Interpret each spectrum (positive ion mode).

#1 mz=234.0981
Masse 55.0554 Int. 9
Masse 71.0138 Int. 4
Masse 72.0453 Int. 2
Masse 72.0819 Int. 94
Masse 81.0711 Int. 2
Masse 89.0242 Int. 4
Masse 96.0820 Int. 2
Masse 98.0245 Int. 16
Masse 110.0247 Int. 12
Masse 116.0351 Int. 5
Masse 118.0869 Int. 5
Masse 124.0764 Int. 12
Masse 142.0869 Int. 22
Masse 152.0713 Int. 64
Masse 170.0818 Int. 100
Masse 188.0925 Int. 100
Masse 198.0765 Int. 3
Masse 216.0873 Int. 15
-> Tentatively CC(C)C(NC(=O)C(O)CC(=O)O)C(=O)O (C9H15NO6, [M+H]+). Class: Carboxylic acids and derivatives. tR 0.8 min.
Possible structures for C9H15NO6 [M+H]+ (probability): CC(C)C(NC(=O)C(O)CC(=O)O)C(=O)O: 0.56; CC(C)C(NC(=O)CC(O)C(=O)O)C(=O)O: 0.15; other: 0.29
Peaks: 55.0554 C4H7+; 71.0138 C3H3O2+; 72.0819 C4H10N+; 89.0242 C3H5O3+; 98.0245 C4H4NO2+; 110.0247 C5H4NO2+; 116.0351 C4H6NO3+; 118.0869 C5H12NO2+; 124.0764 C7H10NO+; 142.0869 C7H12NO2+ (loss of C2H4O4); 152.0713 C8H10NO2+ (loss of CH6O4); 170.0818 C8H12NO3+ (loss of CH2O2 + H2O); 188.0925 C8H14NO4+ (loss of CH2O2); 216.0873 C9H14NO5+ (loss of H2O)

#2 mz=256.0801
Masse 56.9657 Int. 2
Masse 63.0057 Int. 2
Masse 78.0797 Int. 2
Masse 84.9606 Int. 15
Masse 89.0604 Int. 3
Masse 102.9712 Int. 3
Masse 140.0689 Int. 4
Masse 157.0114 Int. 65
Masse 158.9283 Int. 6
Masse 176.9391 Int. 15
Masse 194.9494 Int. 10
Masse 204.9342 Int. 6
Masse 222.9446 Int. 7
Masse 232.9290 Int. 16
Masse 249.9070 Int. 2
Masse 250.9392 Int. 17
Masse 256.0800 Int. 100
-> C9H15NNaO6+; most likely C9H15NO6 as [M+Na]+. No structure assigned. tR 0.8 min.

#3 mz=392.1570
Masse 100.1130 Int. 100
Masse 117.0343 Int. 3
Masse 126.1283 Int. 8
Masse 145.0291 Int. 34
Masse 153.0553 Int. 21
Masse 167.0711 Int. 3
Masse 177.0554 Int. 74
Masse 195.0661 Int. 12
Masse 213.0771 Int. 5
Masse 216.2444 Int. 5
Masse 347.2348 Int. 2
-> Ion formula probably C16H26NO10+. This scan alone may not settle the call. tR 0.8 min.
Peaks: 145.0291 C9H5O2+; 153.0553 C8H9O3+; 177.0554 C10H9O3+; 195.0661 C10H11O4+; 213.0771 C10H13O5+

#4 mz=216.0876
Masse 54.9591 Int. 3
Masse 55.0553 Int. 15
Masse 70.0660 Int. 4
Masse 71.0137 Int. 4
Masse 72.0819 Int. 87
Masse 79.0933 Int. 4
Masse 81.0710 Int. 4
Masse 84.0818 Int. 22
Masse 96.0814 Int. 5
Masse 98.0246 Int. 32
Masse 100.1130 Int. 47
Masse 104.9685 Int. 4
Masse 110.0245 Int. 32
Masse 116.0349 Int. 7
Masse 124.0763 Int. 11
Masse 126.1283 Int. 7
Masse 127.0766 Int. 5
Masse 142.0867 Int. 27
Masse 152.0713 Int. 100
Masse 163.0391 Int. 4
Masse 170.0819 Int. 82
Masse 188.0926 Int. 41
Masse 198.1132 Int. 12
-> Tentatively CC(C)C(NC(=O)C(O)CC(=O)O)C(=O)O (C9H15NO6, [M+H-H2O]+). tR 0.8 min.
Possible structures (probability): CC(C)C(NC(=O)C(O)CC(=O)O)C(=O)O as [M+H-H2O]+: 0.53; CC(C)C(NC(=O)CC(O)C(=O)O)C(=O)O as [M+H-H2O]+: 0.11; 2-[[(Z)-3-carboxyprop-2-enoyl]amino]-3-methylbutanoic acid, CC(C)C(NC(=O)C=CC(=O)O)C(=O)O as [M+H]+: 0.04; other: 0.32
Peaks: 55.0553 C4H7+; 71.0137 C3H3O2+; 72.0819 C4H10N+; 84.0818 C5H10N+; 96.0814 C6H10N+; 98.0246 C4H4NO2+; 100.1130 C6H14N+; 110.0245 C5H4NO2+; 116.0349 C4H6NO3+; 124.0763 C7H10NO+ (loss of C2H4O4); 127.0766 C7H11O2+ (loss of C2H3NO3); 142.0867 C7H12NO2+ (loss of C2H2O3); 152.0713 C8H10NO2+ (loss of CH2O2 + H2O); 163.0391 C9H7O3+ (loss of 2 H2O + NH3); 170.0819 C8H12NO3+ (loss of CH2O2); 188.0926 C8H14NO4+ (loss of CO)

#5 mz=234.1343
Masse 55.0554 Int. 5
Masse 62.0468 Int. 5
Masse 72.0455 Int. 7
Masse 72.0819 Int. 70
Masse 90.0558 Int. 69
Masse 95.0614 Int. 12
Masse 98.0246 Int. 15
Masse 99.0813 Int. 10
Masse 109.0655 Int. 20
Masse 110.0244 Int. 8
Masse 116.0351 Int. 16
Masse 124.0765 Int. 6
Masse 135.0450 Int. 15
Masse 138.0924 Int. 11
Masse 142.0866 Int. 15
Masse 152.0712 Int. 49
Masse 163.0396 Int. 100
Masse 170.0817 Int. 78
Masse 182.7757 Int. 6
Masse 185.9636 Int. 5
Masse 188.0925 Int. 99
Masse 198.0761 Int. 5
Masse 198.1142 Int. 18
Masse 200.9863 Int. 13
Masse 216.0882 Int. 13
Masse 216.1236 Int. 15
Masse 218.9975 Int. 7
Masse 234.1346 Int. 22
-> Ion formula probably C10H20NO5+. tR 0.9 min.
Possible structures for C10H19NO5 [M+H]+ (probability): CCOC1CCC2C(O)C(O)C(O)CN2O1: 0.23; CC(O)C(C)(C)C(O)C(=O)NCCC(=O)O: 0.04; other: 0.73
Peaks: 55.0554 C4H7+; 72.0455 C3H6NO+; 72.0819 C4H10N+; 90.0558 C3H8NO2+; 98.0246 C4H4NO2+; 99.0813 C6H11O+; 109.0655 C7H9O+; 110.0244 C5H4NO2+; 116.0351 C4H6NO3+; 124.0765 C7H10NO+; 135.0450 C8H7O2+ (loss of C2H13NO3); 138.0924 C8H12NO+ (loss of C2H8O4); 142.0866 C7H12NO2+ (loss of C3H8O3); 152.0712 C8H10NO2+ (loss of C2H10O3); 170.0817 C8H12NO3+ (loss of C2H8O2); 188.0925 C8H14NO4+ (loss of C2H6O); 198.1142 C10H16NO3+ (loss of 2 H2O); 216.1236 C10H18NO4+ (loss of H2O); 234.1346 precursor

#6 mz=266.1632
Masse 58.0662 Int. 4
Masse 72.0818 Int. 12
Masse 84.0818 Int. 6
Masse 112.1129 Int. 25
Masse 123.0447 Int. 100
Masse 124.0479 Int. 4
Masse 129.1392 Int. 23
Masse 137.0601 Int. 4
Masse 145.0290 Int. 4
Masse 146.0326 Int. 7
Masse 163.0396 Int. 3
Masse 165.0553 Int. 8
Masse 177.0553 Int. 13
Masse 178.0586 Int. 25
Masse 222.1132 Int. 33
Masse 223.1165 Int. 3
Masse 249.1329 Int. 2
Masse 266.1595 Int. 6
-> Low-mass fragments fit 129.1392 C7H17N2+, 112.1129 C7H14N+, 84.0818 C5H10N+, 72.0818 C4H10N+. No formula scored well. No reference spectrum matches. tR 0.9 min.

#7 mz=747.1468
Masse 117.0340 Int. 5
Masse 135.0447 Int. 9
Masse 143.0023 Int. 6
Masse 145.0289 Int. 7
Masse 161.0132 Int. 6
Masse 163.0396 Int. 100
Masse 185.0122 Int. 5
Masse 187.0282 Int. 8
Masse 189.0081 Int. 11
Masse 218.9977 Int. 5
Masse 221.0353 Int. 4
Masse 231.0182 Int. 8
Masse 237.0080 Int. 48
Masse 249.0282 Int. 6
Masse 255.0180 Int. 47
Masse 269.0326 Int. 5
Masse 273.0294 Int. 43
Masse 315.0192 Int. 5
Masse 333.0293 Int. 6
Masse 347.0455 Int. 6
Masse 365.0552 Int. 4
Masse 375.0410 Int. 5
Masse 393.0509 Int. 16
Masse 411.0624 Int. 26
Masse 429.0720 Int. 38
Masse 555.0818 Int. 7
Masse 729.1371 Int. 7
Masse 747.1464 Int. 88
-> Tentative formulas, best first: C30H37O18P2+ (100% of fragment height). Top candidate: [M+H]+ of C30H36O18P2. If C30H37O18P2+: main product ions: 729.1371 C30H35O17P2+, 555.0818 C23H25O12P2+, 365.0552 C13H19O8P2+, 273.0294 C7H15O7P2+, 255.0180 C7H13O6P2+, 249.0282 C5H15O7P2+, 237.0080 C7H11O5P2+, 231.0182 C5H13O6P2+, 221.0353 C4H15O6P2+, 218.9977 C7H9O4P2+, 189.0081 C3H11O5P2+, 187.0282 C4H13O4P2+, 163.0396 C9H7O3+, 161.0132 C2H11O4P2+, 145.0289 C9H5O2+, 143.0023 C2H9O3P2+, 135.0447 C8H7O2+, 117.0340 C8H5O+. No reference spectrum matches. tR 0.9 min.

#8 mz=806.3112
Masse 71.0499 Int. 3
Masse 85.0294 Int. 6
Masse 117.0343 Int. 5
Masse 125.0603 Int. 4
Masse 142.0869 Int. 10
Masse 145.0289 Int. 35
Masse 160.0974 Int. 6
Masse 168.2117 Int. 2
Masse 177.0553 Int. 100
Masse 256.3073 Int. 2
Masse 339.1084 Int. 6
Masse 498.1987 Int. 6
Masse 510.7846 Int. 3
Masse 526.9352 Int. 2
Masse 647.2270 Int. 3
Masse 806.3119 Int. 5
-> Ion formula probably C35H52NO20+. tR 1.0 min.
Peaks: 85.0294 C4H5O2+; 117.0343 C8H5O+; 142.0869 C7H12NO2+; 145.0289 C9H5O2+; 160.0974 C7H14NO3+; 177.0553 C10H9O3+; 339.1084 C16H19O8+; 498.1987 C23H32NO11+; 806.3119 precursor

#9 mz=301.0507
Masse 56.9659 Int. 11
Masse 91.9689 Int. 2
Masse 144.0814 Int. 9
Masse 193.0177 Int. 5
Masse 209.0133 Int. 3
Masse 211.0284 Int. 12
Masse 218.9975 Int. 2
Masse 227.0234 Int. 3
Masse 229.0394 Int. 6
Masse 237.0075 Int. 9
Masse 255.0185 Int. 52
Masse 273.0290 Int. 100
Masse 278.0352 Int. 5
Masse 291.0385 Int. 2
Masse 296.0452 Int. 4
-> Reads as metal adduct ion. tR 1.0 min.

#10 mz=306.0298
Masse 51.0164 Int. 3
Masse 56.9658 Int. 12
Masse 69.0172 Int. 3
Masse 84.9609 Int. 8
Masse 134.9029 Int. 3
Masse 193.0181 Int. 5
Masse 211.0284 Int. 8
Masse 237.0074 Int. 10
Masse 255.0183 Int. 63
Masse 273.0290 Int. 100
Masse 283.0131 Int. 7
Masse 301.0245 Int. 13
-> Reads as metal adduct ion. tR 1.0 min.

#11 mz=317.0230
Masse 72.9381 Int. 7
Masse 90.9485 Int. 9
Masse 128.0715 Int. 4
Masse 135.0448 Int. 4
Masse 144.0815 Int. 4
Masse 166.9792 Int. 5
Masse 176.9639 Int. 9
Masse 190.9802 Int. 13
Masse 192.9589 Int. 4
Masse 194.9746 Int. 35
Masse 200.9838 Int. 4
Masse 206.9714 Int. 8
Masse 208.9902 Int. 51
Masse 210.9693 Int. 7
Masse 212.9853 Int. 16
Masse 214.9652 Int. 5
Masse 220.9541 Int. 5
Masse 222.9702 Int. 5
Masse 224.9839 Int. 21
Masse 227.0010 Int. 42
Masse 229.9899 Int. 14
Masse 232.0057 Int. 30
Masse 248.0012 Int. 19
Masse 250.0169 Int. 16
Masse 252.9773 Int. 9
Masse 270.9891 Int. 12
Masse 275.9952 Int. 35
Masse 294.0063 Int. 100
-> Probably not a sample metabolite as such: iron adduct ion, FeC13H13N2O4+. tR 1.0 min.

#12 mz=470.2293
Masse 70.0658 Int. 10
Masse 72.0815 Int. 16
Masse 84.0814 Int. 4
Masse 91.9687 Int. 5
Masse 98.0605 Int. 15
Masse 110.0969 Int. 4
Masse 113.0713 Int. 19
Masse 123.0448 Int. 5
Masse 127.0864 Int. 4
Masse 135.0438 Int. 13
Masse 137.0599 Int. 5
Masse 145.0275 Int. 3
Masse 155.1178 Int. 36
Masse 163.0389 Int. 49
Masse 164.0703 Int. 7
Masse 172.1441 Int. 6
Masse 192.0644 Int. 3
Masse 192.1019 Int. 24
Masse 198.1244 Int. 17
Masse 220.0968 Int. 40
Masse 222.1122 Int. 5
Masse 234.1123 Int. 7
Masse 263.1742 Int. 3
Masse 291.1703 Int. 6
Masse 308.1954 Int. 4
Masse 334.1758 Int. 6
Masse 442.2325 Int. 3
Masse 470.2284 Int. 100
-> Tentatively Di-caffeoyl-spermidine, O=C(C=Cc1ccc(O)c(O)c1)NCCCCNCCCNC(=O)C=Cc1ccc(O)c(O)c1 or a related isomer (C25H31N3O6, [M+H]+). tR 1.0 min.
Possible structures for C25H31N3O6 [M+H]+ (probability): Di-caffeoyl-spermidine, O=C(C=Cc1ccc(O)c(O)c1)NCCCCNCCCNC(=O)C=Cc1ccc(O)c(O)c1: 0.22; NCCCN(CCCCNC(=O)C=Cc1ccc(O)c(O)c1)C(=O)C=Cc1ccc(O)c(O)c1: 0.07; NCCCCNCCCN(C(=O)C=Cc1ccc(O)c(O)c1)C(=O)C=Cc1ccc(O)c(O)c1: 0.03; other: 0.68
Peaks: 70.0658 C4H8N+; 72.0815 C4H10N+; 84.0814 C5H10N+; 98.0605 C5H8NO+; 110.0969 C7H12N+; 113.0713 C5H9N2O+; 123.0448 C7H7O2+; 127.0864 C6H11N2O+; 135.0438 C8H7O2+; 137.0599 C8H9O2+; 155.1178 C8H15N2O+; 163.0389 C9H7O3+; 164.0703 C9H10NO2+; 172.1441 C8H18N3O+; 192.1019 C11H14NO2+; 198.1244 C9H16N3O2+; 220.0968 C12H14NO3+; 222.1122 C12H16NO3+; 234.1123 C13H16NO3+; 291.1703 C16H23N2O3+; 334.1758 C17H24N3O4+; 470.2284 precursor

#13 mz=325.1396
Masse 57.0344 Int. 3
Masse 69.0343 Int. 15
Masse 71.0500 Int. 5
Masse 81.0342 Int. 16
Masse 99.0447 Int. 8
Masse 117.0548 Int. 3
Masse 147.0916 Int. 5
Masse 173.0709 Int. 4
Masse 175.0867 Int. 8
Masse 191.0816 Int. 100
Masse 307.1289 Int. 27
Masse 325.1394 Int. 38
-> Likely Quinoxalinedione + 2Methyl +, Cc1cc2[nH]c(=O)c(=O)n(CC(O)C(O)C(O)CO)c2cc1C (C15H20N2O6, [M+H]+). tR 1.0 min.
Possible structures for C15H20N2O6 [M+H]+ (probability): Quinoxalinedione + 2Methyl +, Cc1cc2[nH]c(=O)c(=O)n(CC(O)C(O)C(O)CO)c2cc1C: 0.84; other: 0.16
Peaks: 69.0343 C4H5O+; 71.0500 C4H7O+; 81.0342 C5H5O+; 99.0447 C5H7O2+; 147.0916 C9H11N2+; 173.0709 C10H9N2O+; 175.0867 C10H11N2O+; 191.0816 C10H11N2O2+; 307.1289 C15H19N2O5+ (loss of H2O); 325.1394 precursor

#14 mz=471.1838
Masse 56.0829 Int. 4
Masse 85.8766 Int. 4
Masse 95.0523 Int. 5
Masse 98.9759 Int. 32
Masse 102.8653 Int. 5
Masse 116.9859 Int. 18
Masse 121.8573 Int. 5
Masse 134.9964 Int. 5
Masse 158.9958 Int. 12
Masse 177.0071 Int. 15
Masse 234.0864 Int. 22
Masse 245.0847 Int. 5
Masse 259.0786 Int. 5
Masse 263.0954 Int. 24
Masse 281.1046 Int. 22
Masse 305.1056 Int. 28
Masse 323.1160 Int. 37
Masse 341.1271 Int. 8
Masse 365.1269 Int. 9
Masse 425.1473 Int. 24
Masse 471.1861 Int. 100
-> The ion is C20H32NaO11+. This scan alone may not settle the call. tR 1.1 min.

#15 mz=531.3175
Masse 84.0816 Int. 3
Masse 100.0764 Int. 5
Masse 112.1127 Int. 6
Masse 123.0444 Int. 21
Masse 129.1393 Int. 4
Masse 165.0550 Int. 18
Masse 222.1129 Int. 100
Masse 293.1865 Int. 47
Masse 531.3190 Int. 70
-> Likely Kukoamine A, O=C(CCc1ccc(O)c(O)c1)NCCCNCCCCNCCCNC(=O)CCc1ccc(O)c(O)c1 (C28H42N4O6, [M+H]+). Class: Phenols. tR 1.2 min.
Possible structures for C28H42N4O6 [M+H]+ (probability): Kukoamine A, O=C(CCc1ccc(O)c(O)c1)NCCCNCCCCNCCCNC(=O)CCc1ccc(O)c(O)c1: 0.82; Kukoamine B, NCCCN(CCCCNCCCNC(=O)CCc1ccc(O)c(O)c1)C(=O)CCc1ccc(O)c(O)c1: 0.14; other: 0.04
Peaks: 100.0764 C5H10NO+; 112.1127 C7H14N+; 123.0444 C7H7O2+; 165.0550 C9H9O3+; 222.1129 C12H16NO3+; 293.1865 C16H25N2O3+; 531.3190 precursor

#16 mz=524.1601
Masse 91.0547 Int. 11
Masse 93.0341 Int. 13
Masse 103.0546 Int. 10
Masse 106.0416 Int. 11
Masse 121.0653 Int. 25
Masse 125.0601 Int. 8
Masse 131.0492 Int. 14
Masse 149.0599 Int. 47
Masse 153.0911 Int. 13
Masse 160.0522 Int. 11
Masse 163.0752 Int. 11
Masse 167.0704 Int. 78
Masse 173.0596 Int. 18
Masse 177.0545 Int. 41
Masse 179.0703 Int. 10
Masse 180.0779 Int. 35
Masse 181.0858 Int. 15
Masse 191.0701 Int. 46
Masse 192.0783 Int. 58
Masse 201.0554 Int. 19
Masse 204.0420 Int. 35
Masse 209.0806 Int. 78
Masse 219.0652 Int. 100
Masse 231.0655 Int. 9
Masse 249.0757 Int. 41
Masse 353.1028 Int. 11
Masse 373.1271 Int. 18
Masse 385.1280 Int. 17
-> Ion formula probably C24H30NO10S+. tR 1.2 min.
Peaks: 91.0547 C7H7+; 93.0341 C6H5O+; 103.0546 C8H7+; 106.0416 C7H6O+•; 121.0653 C8H9O+; 125.0601 C7H9O2+; 131.0492 C9H7O+; 149.0599 C9H9O2+; 153.0911 C9H13O2+; 160.0522 C10H8O2+•; 163.0752 C10H11O2+; 167.0704 C9H11O3+; 173.0596 C11H9O2+; 177.0545 C10H9O3+; 179.0703 C10H11O3+; 180.0779 C10H12O3+•; 181.0858 C10H13O3+; 191.0701 C11H11O3+; 192.0783 C11H12O3+•; 201.0554 C12H9O3+; 204.0420 C11H8O4+•; 209.0806 C11H13O4+; 219.0652 C12H11O4+; 231.0655 C13H11O4+; 249.0757 C13H13O5+; 353.1028 C20H17O6+; 385.1280 C21H21O7+

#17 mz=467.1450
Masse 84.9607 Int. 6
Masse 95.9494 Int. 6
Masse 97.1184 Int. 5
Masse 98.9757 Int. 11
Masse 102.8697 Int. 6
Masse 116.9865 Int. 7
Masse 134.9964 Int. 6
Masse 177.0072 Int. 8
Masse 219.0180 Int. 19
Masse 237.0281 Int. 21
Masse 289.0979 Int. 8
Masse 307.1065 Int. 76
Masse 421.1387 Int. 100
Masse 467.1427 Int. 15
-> Reads as metal adduct ion. tR 1.2 min.

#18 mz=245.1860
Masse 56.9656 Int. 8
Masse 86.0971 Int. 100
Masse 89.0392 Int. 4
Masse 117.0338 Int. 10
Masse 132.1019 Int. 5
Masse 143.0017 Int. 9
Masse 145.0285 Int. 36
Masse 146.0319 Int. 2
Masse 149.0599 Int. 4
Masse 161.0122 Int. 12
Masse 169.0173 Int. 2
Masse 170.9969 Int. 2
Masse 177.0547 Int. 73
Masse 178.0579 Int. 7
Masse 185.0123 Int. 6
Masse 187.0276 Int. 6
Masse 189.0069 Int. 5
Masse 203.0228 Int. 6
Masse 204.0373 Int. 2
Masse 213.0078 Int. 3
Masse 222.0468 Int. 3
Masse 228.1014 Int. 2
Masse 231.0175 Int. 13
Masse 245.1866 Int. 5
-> Tentatively H-Ile-Leu-OH, CCC(C)C(N)C(=O)NC(CC(C)C)C(=O)O or a related isomer (C12H24N2O3, [M+H]+). Some main peaks are unassigned, so the spectrum may be mixed. tR 1.2 min.

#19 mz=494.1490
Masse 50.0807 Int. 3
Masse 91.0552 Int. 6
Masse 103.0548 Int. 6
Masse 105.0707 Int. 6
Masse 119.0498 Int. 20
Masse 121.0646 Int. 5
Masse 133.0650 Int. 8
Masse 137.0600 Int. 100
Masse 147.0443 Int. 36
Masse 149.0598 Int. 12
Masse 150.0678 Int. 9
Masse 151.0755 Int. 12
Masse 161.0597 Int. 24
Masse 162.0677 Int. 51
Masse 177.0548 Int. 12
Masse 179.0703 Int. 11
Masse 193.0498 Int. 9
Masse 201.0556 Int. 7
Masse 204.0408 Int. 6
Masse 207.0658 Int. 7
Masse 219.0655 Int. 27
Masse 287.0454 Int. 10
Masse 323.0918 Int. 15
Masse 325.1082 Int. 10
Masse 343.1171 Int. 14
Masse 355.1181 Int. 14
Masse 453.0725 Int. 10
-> Ion formula probably C23H28NO9S+. tR 1.2 min.
Peaks: 91.0552 C7H7+; 103.0548 C8H7+; 105.0707 C8H9+; 119.0498 C8H7O+; 121.0646 C8H9O+; 133.0650 C9H9O+; 137.0600 C8H9O2+; 147.0443 C9H7O2+; 149.0598 C9H9O2+; 151.0755 C9H11O2+; 161.0597 C10H9O2+; 162.0677 C10H10O2+•; 177.0548 C10H9O3+; 179.0703 C10H11O3+; 193.0498 C10H9O4+; 201.0556 C12H9O3+; 207.0658 C11H11O4+; 219.0655 C12H11O4+; 287.0454 C8H15O9S+; 323.0918 C19H15O5+; 325.1082 C19H17O5+; 343.1171 C19H19O6+; 355.1181 C20H19O6+

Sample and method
Species: Solanum tuberosum
Instrument: Orbitrap
This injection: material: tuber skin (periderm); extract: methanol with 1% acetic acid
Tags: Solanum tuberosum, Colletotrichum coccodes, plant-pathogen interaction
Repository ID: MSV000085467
